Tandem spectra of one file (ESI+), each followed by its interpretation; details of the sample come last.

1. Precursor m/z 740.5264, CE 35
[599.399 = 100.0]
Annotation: A weak lead: PE 34:1, C39H76NO8P, [M+Na]+. Another ion of the same compound would help confirm this. Confidence 0.64. Retention time: 2807 s.
Peak formulas, by exact mass: 599.399 = C31H61NaO7P+

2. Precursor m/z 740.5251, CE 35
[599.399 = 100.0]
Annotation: A weak lead: PE 34:1, C39H76NO8P, [M+Na]+. Another ion of the same compound would help confirm this. Confidence 0.66. Retention time: 2809 s.
Peak formulas, by exact mass: 599.399 = C31H61NaO7P+

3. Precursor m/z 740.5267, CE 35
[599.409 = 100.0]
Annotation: A weak lead: PE 34:1, C39H76NO8P, [M+Na]+. Another ion of the same compound would help confirm this. Confidence 0.64. Retention time: 2811 s.

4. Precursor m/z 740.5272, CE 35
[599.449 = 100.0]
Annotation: Ion formula probably C39H76NNaO8P+. Another ion of the same compound would help confirm this. Retention time: 2813 s.

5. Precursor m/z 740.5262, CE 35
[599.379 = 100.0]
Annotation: Ion formula probably C39H76NNaO8P+. Another ion of the same compound would help confirm this. Much of the strong signal is not assigned to this ion. Retention time: 2816 s.

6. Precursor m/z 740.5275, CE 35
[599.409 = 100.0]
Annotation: Ion formula probably C39H76NNaO8P+. Another ion of the same compound would help confirm this. Confidence 0.68. Retention time: 2825 s.

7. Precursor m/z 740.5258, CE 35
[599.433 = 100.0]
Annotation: Ion formula probably C39H76NNaO8P+. Another ion of the same compound would help confirm this. Confidence 0.63. Retention time: 2826 s.

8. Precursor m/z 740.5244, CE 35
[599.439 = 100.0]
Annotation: Ion formula probably C39H76NNaO8P+. Another ion of the same compound would help confirm this. Confidence 0.67. Retention time: 2830 s.

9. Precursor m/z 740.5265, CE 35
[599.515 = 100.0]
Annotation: Ion formula probably C39H76NNaO8P+. Another ion of the same compound would help confirm this. Confidence 0.62. Retention time: 2833 s.

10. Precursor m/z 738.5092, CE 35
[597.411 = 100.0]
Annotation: Ion formula probably C41H73NO8P+. A better scan would help confirm this. Confidence 0.70. Retention time: 2916 s.

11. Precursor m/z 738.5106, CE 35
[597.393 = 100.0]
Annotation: Ion formula probably C41H73NO8P+. A better scan would help confirm this. Confidence 0.70. Retention time: 2919 s.
Peak formulas, by exact mass: 597.393 = C33H58O7P+

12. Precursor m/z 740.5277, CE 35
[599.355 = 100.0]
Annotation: Ion formula probably C41H75NO8P+. A better scan would help confirm this. Confidence 0.70. Retention time: 2920 s.

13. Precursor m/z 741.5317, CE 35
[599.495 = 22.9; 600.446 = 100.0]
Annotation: Ion formula probably C41H75NO8P+. The selected precursor is its M+1 isotope peak. Retention time: 2921 s.

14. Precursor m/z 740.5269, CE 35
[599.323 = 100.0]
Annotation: Ion formula probably C41H75NO8P+. A better scan would help confirm this. Much of the strong signal is not assigned to this ion. Retention time: 2922 s.

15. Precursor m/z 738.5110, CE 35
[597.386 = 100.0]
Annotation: Ion formula probably C41H73NO8P+. A better scan would help confirm this. Confidence 0.70. Retention time: 2922 s.
Peak formulas, by exact mass: 597.386 = C33H58O7P+

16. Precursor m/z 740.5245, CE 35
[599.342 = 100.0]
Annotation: Ion formula probably C41H75NO8P+. A better scan would help confirm this. Much of the strong signal is not assigned to this ion. Retention time: 2924 s.

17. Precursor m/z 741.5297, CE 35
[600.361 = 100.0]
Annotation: Ion formula probably C41H75NO8P+. The selected precursor is its M+1 isotope peak. Confidence 0.61. Retention time: 2924 s.

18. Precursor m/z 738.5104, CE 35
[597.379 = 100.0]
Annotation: Ion formula probably C41H73NO8P+. A better scan would help confirm this. Confidence 0.70. Retention time: 2925 s.

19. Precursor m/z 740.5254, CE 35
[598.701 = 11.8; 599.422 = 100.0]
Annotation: Ion formula probably C41H75NO8P+. A better scan would help confirm this. Much of the strong signal is not assigned to this ion. Retention time: 2927 s.

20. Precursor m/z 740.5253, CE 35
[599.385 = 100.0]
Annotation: Ion formula probably C41H75NO8P+. A better scan would help confirm this. Much of the strong signal is not assigned to this ion. Retention time: 2929 s.

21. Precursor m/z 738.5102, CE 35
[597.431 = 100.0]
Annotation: Ion formula probably C41H73NO8P+. A better scan would help confirm this. Confidence 0.70. Retention time: 2930 s.

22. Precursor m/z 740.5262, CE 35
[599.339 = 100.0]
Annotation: Ion formula probably C41H75NO8P+. A better scan would help confirm this. Much of the strong signal is not assigned to this ion. Retention time: 2930 s.

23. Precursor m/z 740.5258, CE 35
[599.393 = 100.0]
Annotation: Ion formula probably C41H75NO8P+. A better scan would help confirm this. Confidence 0.70. Retention time: 2934 s.

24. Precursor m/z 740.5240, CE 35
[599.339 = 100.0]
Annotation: Ion formula probably C41H75NO8P+. A better scan would help confirm this. Much of the strong signal is not assigned to this ion. Retention time: 2939 s.

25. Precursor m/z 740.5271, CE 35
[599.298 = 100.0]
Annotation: Ion formula probably C41H75NO8P+. A better scan would help confirm this. Much of the strong signal is not assigned to this ion. Retention time: 2941 s.

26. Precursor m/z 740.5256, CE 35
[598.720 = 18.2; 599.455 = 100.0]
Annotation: Ion formula probably C41H75NO8P+. A better scan would help confirm this. Confidence 0.70. Retention time: 2942 s.

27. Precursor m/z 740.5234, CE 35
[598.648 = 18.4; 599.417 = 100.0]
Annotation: Ion formula probably C41H75NO8P+. A better scan would help confirm this. Much of the strong signal is not assigned to this ion. Retention time: 2946 s.

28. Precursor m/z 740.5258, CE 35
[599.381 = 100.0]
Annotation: Ion formula probably C41H75NO8P+. A better scan would help confirm this. Much of the strong signal is not assigned to this ion. Retention time: 2951 s.

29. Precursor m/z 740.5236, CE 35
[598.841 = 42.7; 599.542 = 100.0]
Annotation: Ion formula probably C41H75NO8P+. A better scan would help confirm this. Confidence 0.70. Retention time: 2954 s.
Peak formulas, by exact mass: 599.542 = C40H71O3+

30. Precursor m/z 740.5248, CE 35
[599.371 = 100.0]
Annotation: Ion formula probably C41H75NO8P+. A better scan would help confirm this. Confidence 0.70. Retention time: 2956 s.
Peak formulas, by exact mass: 599.371 = C32H56O8P+

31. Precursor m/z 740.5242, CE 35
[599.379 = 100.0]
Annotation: Ion formula probably C41H75NO8P+. A better scan would help confirm this. Much of the strong signal is not assigned to this ion. Retention time: 2958 s.

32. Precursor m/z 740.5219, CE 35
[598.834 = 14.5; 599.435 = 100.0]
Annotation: Ion formula probably C41H75NO8P+. A better scan would help confirm this. Retention time: 2960 s.

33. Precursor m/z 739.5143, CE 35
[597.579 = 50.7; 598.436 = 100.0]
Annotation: Ion formula probably C41H73NO8P+. The selected precursor is its M+1 isotope peak. Confidence 0.67. Retention time: 2976 s.

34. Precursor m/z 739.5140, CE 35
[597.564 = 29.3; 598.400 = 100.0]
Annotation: Ion formula probably C41H73NO8P+. The selected precursor is its M+1 isotope peak. Confidence 0.68. Retention time: 2978 s.

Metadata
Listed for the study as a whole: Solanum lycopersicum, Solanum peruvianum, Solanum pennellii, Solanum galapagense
MS platform: LTQ-FT (Thermo Fisher Scientific)
Sample: tissue: fruit; cultivar: LA1589; organism: Solanum pimpinellifolium
Project: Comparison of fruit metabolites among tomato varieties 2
